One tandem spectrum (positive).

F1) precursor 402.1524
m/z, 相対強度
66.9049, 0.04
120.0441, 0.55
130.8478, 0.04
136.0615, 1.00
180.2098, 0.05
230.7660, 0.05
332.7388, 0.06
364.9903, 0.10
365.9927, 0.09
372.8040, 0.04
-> By mass alone: 136.0615 C5H6N5+. Commonly read as 136.0615 (protonated adenine), though other structures fit. Ranked ion formulas (unconfirmed): C17H20N7O5+, score 0.15. Retention 93 s.

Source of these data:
Mass spectrometer: Thermo Fusion
This injection: method: positive ion mode; run type: standard; material: metabolite standards
Study: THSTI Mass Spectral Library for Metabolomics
Keywords: metabolomics, standards
